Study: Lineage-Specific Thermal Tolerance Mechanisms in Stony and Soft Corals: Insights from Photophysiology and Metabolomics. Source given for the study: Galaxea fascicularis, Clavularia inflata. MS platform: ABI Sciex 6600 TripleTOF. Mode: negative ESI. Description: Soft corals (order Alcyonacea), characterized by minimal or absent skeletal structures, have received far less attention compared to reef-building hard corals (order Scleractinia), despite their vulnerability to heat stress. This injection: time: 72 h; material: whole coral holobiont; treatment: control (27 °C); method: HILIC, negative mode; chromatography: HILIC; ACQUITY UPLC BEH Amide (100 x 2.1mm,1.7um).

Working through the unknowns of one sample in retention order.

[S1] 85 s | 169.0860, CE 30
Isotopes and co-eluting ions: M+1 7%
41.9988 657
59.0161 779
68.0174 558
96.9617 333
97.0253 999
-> Ion C9H13O3-, likely [M-H]- of C9H14O3; structure open. Much of the strong signal is not assigned to this ion.

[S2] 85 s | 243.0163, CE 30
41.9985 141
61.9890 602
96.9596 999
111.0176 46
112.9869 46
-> The ion is C6H11O8S-. This scan alone may not settle the call.
Annotated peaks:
96.9596 HO4S- (loss of C6H10O4)
112.9869 C4HO4- (loss of C2H10O4S)

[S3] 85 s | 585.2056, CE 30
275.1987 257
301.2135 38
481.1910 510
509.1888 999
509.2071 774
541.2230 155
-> Tentative formulas, best first: C22H38N2O14P-, score 0.09.

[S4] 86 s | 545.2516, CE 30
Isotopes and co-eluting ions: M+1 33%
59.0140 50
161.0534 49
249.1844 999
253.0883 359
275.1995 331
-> A weak lead: MGMG 18:5, C27H42O9, [M+Cl]-. Another ion of the same compound would help confirm this.
Annotated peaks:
59.0140 C2H3O2-
249.1844 C16H25O2-
253.0883 C16H13O3-
275.1995 C18H27O2-

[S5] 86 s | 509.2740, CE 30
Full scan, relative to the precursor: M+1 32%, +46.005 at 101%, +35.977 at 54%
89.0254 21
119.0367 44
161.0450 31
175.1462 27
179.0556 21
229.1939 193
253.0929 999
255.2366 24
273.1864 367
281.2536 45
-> Likely the lipid MGMG 18:5 (C27H42O9, [M-H]-).
Annotated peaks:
253.0929 C9H17O8-
273.1864 C18H25O2-

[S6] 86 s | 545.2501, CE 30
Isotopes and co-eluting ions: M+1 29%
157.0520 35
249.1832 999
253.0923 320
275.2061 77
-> Best ion formula, uncertain: C27H42ClO9-. Another ion of the same compound would help confirm this. Much of the strong signal is not assigned to this ion.

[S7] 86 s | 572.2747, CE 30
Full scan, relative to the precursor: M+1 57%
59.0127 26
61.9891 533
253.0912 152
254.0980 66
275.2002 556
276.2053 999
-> Tentative formulas, best first: C31H40F2N3O3S-, score 0.36.

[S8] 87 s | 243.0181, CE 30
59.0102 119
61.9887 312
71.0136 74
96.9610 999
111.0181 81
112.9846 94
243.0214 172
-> Tentative formulas, best first: C7H7N4O4S-, score 0.40. Losses from the precursor: C6H10O4 to 96.9610. Small ions: 71.0136 C3H3O2-.
